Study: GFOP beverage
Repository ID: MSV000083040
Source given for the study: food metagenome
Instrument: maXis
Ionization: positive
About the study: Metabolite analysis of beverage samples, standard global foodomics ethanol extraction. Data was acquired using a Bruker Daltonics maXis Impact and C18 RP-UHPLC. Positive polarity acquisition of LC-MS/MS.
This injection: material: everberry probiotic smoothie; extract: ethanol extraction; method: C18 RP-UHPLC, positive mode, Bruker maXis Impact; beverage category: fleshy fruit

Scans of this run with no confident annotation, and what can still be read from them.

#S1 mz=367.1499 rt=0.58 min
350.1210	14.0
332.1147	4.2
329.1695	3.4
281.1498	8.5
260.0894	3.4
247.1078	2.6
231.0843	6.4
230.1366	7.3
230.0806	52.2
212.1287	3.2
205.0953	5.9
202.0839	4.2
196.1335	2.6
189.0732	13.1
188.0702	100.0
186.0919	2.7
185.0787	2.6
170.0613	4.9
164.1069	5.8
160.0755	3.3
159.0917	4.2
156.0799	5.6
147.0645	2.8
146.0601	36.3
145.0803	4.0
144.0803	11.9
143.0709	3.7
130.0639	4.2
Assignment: Tentatively 1-beta-D-Glucopyranosyl-L-tryptophan, NC(Cc1cn(C2OC(CO)C(O)C(O)C2O)c2ccccc12)C(=O)O or a related isomer (C17H22N2O7, [M+H]+).
Annotated peaks: 350.1210 C17H20NO7+ (NH3 lost) | 332.1147 C17H18NO6+ (H2O + NH3 lost) | 281.1498 C14H21N2O4+ (C3H2O3 lost) | 230.0806 C13H12NO3+ | 188.0702 C11H10NO2+ | 170.0613 C11H8NO+ | 164.1069 C10H14NO+ | 159.0917 C10H11N2+ | 156.0799 C11H10N+ | 146.0601 C9H8NO+ | 144.0803 C10H10N+
Chance of each structure for C17H22N2O7 [M+H]+: Tryptophan 2-C-mannoside, NC(Cc1c(C2OC(CO)C(O)C(O)C2O)[nH]c2ccccc12)C(=O)O: 29% | 1-beta-D-Glucopyranosyl-L-tryptophan, NC(Cc1cn(C2OC(CO)C(O)C(O)C2O)c2ccccc12)C(=O)O: 9% | NC(Cc1c[nH]c2ccccc12)C(=O)OC1C(O)OC(CO)C(O)C1O: 4% | other: 58%

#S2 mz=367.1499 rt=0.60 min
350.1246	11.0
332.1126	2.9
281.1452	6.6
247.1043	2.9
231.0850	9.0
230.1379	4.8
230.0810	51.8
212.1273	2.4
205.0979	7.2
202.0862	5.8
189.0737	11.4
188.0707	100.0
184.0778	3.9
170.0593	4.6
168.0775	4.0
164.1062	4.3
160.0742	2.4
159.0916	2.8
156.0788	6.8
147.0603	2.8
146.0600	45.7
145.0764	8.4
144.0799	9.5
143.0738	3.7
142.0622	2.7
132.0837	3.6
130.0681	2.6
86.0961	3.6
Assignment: Tentatively 1-beta-D-Glucopyranosyl-L-tryptophan, NC(Cc1cn(C2OC(CO)C(O)C(O)C2O)c2ccccc12)C(=O)O or a related isomer (C17H22N2O7, [M+H]+).
Annotated peaks: 350.1246 C17H20NO7+ (NH3 lost) | 230.1379 C11H20NO4+ | 230.0810 C13H12NO3+ | 205.0979 C11H13N2O2+ | 202.0862 C12H12NO2+ | 188.0707 C11H10NO2+ | 170.0593 C11H8NO+ | 164.1062 C10H14NO+ | 146.0600 C9H8NO+ | 145.0764 C9H9N2+ | 144.0799 C10H10N+
Chance of each structure for C17H22N2O7 [M+H]+: Tryptophan 2-C-mannoside, NC(Cc1c(C2OC(CO)C(O)C(O)C2O)[nH]c2ccccc12)C(=O)O: 29% | 1-beta-D-Glucopyranosyl-L-tryptophan, NC(Cc1cn(C2OC(CO)C(O)C(O)C2O)c2ccccc12)C(=O)O: 9% | NC(Cc1c[nH]c2ccccc12)C(=O)OC1C(O)OC(CO)C(O)C1O: 4% | other: 58%

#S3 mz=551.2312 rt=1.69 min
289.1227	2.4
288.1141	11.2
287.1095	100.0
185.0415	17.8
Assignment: Tentative composition C22H40NaO14+.
Annotated peaks: 287.1095 C11H20NaO7+ | 185.0415 C6H10NaO5+

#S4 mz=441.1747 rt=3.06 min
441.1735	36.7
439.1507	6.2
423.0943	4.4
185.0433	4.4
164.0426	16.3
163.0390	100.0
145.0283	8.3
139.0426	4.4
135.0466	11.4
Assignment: Tentatively O=C(C=Cc1ccc(O)c(O)c1)OCC1OC(OC2CCCCC2O)C(O)C(O)C1O or a related isomer (C21H28O10, [M+H]+).
Annotated peaks: 441.1735 C21H29O10+ precursor | 185.0433 C8H9O5+ | 163.0390 C9H7O3+ | 145.0283 C9H5O2+
Chance of each structure for C21H28O10 [M+H]+: Grandidentoside, O=C(C=Cc1ccc(O)c(O)c1)OC1C(OC2CCCCC2O)OC(CO)C(O)C1O: 17% | O=C(C=Cc1ccc(O)c(O)c1)OC1C(O)C(CO)OC(OC2CCCCC2O)C1O: 9% | O=C(C=Cc1ccc(O)c(O)c1)OCC1OC(OC2CCCCC2O)C(O)C(O)C1O: 3% | C=C(COC(=O)C=Cc1ccc(O)c(O)c1)C(C)COC1OC(CO)C(O)C(O)C1O: 3% | other: 68%

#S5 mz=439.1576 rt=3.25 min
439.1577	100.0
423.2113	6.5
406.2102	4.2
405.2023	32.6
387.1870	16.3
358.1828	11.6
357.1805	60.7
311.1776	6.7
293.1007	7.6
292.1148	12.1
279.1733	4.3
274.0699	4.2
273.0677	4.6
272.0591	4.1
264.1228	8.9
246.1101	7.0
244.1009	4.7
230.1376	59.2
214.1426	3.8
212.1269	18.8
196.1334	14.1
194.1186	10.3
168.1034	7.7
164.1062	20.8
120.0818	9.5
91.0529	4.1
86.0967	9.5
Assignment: Precursor loses C6H10O4 to 293.1007. By mass alone: 120.0818 C8H10N+, 86.0967 C5H12N+. Commonly read as 120.0818 (phenylalanine immonium), 86.0967 (leucine or isoleucine immonium), though other structures fit.

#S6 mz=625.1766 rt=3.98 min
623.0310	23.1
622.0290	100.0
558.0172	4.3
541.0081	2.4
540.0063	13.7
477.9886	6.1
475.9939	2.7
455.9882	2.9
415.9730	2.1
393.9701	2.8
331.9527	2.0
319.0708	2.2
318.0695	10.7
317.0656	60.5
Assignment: The ion is C28H33O16+. Some main peaks are unassigned, so the spectrum may be mixed.

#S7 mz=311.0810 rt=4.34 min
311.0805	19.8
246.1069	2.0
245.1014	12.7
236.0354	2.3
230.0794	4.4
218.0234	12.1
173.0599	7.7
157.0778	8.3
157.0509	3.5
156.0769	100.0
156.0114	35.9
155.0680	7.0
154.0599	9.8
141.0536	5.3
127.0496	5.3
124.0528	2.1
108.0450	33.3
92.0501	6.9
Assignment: [M+H]+ of C12H14N4O4S, probably Sulfadimethoxine, COc1cc(NS(=O)(=O)c2ccc(N)cc2)nc(OC)n1. Likely class: Benzene and substituted derivatives.
Annotated peaks: 311.0805 C12H15N4O4S+ precursor | 218.0234 C6H8N3O4S+ (C6H7N lost) | 156.0769 C6H10N3O2+ | 156.0114 C6H6NO2S+ | 127.0496 C5H7N2O2+ | 108.0450 C6H6NO+ | 92.0501 C6H6N+
Chance of each structure for C12H14N4O4S [M+H]+: Sulfadimethoxine, COc1cc(NS(=O)(=O)c2ccc(N)cc2)nc(OC)n1: 79% | sulphamoprine, COc1cc(OC)nc(NS(=O)(=O)c2ccc(N)cc2)n1: 9% | Sulfadoxine, COc1ncnc(NS(=O)(=O)c2ccc(N)cc2)c1OC: 5% | other: 7%

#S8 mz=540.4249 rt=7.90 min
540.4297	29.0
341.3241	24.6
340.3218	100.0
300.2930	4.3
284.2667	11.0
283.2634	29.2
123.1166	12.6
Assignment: Likely formula C31H57NO6 ([M+H]+, ion C31H58NO6+). Likely class: Fatty Acyls.
Annotated peaks: 540.4297 C31H58NO6+ precursor | 340.3218 C21H42NO2+ | 283.2634 C18H35O2+ | 123.1166 C9H15+
Chance of each structure for C31H57NO6 [M+H]+: CCCCCCCCCCCCCCCC(=O)OCCN1C(C)(C)CC(OC(=O)CCC(=O)O)CC1(C)C (in silico): 23% | other: 77%

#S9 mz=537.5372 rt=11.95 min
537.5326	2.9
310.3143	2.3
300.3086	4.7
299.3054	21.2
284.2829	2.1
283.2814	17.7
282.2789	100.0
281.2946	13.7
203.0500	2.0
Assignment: Tentatively N-[2-(hexadecanoylamino)ethyl]hexadecanamide, CCCCCCCCCCCCCCCC(=O)NCCNC(=O)CCCCCCCCCCCCCCC or a related isomer (C34H68N2O2, [M+H]+). Likely class: Fatty Acyls.
Annotated peaks: 537.5326 C34H69N2O2+ precursor | 299.3054 C18H39N2O+ | 282.2789 C18H36NO+ | 281.2946 C18H37N2+
Chance of each structure for C34H68N2O2 [M+H]+: N-[2-(hexadecanoylamino)ethyl]hexadecanamide, CCCCCCCCCCCCCCCC(=O)NCCNC(=O)CCCCCCCCCCCCCCC: 68% | other: 32%
